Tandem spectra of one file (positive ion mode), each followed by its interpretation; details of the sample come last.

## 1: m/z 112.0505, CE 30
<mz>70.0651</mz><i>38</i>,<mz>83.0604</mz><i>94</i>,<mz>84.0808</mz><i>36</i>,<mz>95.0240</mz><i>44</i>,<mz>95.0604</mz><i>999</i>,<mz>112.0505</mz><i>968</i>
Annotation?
Tentative composition C4H6N3O+. The call may need more than this one scan.

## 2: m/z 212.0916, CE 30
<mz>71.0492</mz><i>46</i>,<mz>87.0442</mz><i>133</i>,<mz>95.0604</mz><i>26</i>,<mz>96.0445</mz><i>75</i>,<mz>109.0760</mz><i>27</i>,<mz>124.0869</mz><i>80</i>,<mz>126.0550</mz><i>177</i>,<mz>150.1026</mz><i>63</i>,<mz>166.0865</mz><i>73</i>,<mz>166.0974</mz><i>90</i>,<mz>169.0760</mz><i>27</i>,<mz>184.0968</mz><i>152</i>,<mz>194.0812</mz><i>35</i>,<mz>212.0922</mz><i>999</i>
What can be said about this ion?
Likely formula C10H13NO4 ([M+H]+, ion C10H14NO4+).
Assigned peaks: 71.0492: C4H7O+; 87.0442: C4H7O2+; 96.0445: C5H6NO+; 126.0550: C6H8NO2+ loss of C4H6O2; 166.0865: C9H12NO2+ loss of CH2O2; 184.0968: C9H14NO3+ loss of CO; 194.0812: C10H12NO3+ loss of H2O; 212.0922: C10H14NO4+ (precursor)

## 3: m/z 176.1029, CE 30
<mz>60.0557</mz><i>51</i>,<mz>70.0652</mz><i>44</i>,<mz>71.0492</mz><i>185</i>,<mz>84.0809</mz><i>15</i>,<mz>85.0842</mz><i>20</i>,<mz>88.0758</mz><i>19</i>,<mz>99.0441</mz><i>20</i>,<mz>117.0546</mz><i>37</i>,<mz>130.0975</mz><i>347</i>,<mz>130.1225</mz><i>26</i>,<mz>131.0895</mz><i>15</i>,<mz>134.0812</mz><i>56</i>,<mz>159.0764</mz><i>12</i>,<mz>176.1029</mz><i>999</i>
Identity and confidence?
Tentatively 5-Guanidino-2-hydroxypentanoic acid, N=C(N)NCCCC(O)C(=O)O (C6H13N3O3, [M+H]+).
Assigned peaks: 70.0652: C4H8N+; 71.0492: C4H7O+; 84.0809: C5H10N+ loss of CH4N2O3; 88.0758: C4H10NO+ loss of C2H4N2O2; 99.0441: C5H7O2+ loss of CH7N3O; 117.0546: C5H9O3+ loss of CH5N3; 130.0975: C5H12N3O+ loss of CH2O2; 134.0812: C5H12NO3+ loss of CH2N2; 176.1029: C6H14N3O3+ (precursor)
Possible structures for C6H13N3O3 [M+H]+ (probability): 5-Guanidino-2-hydroxypentanoic acid, N=C(N)NCCCC(O)C(=O)O: 61%; not listed: 39%

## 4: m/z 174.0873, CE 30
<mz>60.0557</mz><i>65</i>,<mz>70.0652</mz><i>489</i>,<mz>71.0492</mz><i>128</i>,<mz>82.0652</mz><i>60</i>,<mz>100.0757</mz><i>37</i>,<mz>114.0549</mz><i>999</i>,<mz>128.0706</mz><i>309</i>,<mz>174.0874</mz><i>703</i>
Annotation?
Likely formula C6H11N3O3 ([M+H]+, ion C6H12N3O3+).
Assigned peaks: 70.0652: C4H8N+; 71.0492: C4H7O+; 82.0652: C5H8N+ loss of CH4N2O3; 114.0549: C5H8NO2+ loss of CH4N2O; 174.0874: C6H12N3O3+ (precursor)
Possible structures for C6H11N3O3 [M+H]+ (probability): 2-oxoarginine, N=C(N)NCCCC(=O)C(=O)O: 41%; 5-(hydrazinylmethylideneamino)-2-oxopentanoic acid, NN=CNCCCC(=O)C(=O)O: 4%; not listed: 55%

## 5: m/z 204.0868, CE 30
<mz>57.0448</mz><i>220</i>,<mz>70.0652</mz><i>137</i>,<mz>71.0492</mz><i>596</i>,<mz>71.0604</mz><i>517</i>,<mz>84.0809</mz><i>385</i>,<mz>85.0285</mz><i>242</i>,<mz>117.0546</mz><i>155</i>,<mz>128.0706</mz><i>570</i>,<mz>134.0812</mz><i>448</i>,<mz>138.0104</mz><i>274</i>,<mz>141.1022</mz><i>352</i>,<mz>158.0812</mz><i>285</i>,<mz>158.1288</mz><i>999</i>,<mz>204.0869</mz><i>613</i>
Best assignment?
Ion formula C8H14NO5+; adduct and structure open. This ion alone may not settle the call.
Assigned peaks: 70.0652: C4H8N+; 71.0492: C4H7O+; 84.0809: C5H10N+; 85.0285: C4H5O2+; 117.0546: C5H9O3+ loss of C3H5NO2; 128.0706: C6H10NO2+ loss of C2H4O3; 134.0812: C5H12NO3+ loss of C3H2O2; 158.0812: C7H12NO3+ loss of CH2O2; 204.0869: C8H14NO5+ (precursor)

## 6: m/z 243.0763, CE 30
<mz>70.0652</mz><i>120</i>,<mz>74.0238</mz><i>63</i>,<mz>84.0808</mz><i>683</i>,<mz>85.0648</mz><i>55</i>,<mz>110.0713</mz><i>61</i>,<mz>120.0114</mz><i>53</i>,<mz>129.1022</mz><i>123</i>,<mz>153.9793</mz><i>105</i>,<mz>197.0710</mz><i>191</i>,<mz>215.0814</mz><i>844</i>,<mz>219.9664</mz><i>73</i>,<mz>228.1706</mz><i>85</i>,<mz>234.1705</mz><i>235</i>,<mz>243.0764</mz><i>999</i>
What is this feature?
Likely formula C13H10N2O3 ([M+H]+, ion C13H11N2O3+).

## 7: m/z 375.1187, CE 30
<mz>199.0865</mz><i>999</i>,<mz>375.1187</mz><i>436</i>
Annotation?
Tentatively Cc1nccc2c1[nH]c1cc(OC3OC(C(=O)O)C(O)C(O)C3O)ccc12 or a related isomer (C18H18N2O7, [M+H]+).
Assigned peaks: 199.0865: C12H11N2O+; 375.1187: C18H19N2O7+ (precursor)
Possible structures for C18H18N2O7 [M+H]+ (probability): Cc1nccc2c1[nH]c1cc(OC3OC(C(=O)O)C(O)C(O)C3O)ccc12: 47%; not listed: 53%

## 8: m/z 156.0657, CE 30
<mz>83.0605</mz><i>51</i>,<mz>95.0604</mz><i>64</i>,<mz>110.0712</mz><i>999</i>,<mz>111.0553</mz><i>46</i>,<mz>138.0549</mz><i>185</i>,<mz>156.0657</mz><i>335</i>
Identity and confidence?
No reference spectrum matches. No confident formula. Mass differences fit H2O to 138.0549. Fragments with one fitting formula: 138.0549 C7H8NO2+, 110.0712 C5H8N3+, 95.0604 C5H7N2+, 83.0605 C4H7N2+. Often a marker: 110.0712 (histidine immonium); isomers are possible.

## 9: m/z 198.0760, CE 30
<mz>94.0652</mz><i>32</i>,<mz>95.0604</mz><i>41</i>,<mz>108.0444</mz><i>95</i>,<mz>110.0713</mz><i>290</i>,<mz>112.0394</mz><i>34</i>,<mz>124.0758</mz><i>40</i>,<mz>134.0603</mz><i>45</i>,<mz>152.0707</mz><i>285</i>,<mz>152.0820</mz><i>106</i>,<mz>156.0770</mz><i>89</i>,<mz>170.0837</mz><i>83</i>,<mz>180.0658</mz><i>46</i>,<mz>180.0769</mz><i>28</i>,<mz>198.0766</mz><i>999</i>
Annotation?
Ion formula C9H12NO4+; adduct and structure open. May be an in-source fragment.

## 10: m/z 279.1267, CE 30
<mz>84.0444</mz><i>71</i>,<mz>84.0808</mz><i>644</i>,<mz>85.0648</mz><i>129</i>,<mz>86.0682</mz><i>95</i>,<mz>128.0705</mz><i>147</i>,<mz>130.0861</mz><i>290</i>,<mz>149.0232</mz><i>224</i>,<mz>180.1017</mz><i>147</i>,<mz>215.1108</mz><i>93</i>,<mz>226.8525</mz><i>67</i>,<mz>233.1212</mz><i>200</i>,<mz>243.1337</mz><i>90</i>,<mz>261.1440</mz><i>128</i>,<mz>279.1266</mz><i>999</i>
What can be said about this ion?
Likely formula C11H19NO7 ([M+H]+, ion C11H20NO7+). What was isolated is the M+1 isotope of that ion.

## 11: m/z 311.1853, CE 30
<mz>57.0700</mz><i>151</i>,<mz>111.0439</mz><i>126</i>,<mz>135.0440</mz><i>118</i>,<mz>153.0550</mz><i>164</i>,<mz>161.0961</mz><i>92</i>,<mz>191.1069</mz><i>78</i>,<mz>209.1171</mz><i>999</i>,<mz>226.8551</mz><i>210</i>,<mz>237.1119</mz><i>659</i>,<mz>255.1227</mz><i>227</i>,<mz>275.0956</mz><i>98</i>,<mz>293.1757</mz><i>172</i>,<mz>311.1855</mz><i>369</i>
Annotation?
Likely formula C17H26O5 ([M+H]+, ion C17H27O5+).
Assigned peaks: 57.0700: C4H9+; 111.0439: C6H7O2+; 135.0440: C8H7O2+; 153.0550: C8H9O3+; 161.0961: C11H13O+; 191.1069: C12H15O2+; 209.1171: C12H17O3+; 237.1119: C13H17O4+ loss of C4H10O; 255.1227: C13H19O5+ loss of C4H8; 293.1757: C17H25O4+ loss of H2O; 311.1855: C17H27O5+ (precursor)

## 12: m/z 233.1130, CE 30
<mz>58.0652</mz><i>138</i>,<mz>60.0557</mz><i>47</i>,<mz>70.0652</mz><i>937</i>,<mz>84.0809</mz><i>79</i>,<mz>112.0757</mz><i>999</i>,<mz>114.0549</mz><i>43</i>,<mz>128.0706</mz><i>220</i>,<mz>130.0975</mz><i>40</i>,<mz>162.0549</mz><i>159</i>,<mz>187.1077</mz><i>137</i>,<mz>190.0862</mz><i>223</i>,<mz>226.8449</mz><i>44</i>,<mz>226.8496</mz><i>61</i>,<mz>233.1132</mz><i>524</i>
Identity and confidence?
Likely formula C9H16N2O5 ([M+H]+, ion C9H17N2O5+). Likely class: Carboxylic acids and derivatives.
Assigned peaks: 58.0652: C3H8N+; 70.0652: C4H8N+; 84.0809: C5H10N+; 112.0757: C6H10NO+; 114.0549: C5H8NO2+; 128.0706: C6H10NO2+; 162.0549: C9H8NO2+ loss of H9NO3; 187.1077: C8H15N2O3+ loss of CH2O2; 233.1132: C9H17N2O5+ (precursor)

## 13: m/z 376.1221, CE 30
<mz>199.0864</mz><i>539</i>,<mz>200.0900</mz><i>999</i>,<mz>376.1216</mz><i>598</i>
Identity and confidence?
Tentative composition C18H19N2O7+. What was isolated is the M+1 isotope of that ion.

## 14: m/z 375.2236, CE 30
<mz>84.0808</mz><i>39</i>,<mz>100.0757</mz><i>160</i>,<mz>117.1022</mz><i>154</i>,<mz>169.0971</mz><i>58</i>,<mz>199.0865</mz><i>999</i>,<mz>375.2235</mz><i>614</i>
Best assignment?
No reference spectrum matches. Tentative formulas, best first: C16H31N4O6+ 0.54. The first would be C16H30N4O6 as [M+H]+. Assuming C16H31N4O6+: main product ions: 199.0865 C12H11N2O+, 169.0971 C8H13N2O2+, 117.1022 C5H13N2O+, 100.0757 C5H10NO+.

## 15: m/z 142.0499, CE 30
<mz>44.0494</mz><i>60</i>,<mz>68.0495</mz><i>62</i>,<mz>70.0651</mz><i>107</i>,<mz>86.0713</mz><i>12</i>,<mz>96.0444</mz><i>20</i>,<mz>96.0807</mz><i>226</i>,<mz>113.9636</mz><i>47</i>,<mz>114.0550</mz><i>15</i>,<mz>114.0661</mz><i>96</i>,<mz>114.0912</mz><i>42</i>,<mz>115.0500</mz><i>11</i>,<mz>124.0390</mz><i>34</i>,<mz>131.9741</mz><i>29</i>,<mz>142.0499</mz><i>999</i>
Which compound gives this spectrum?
Tentative composition C6H8NO3+.
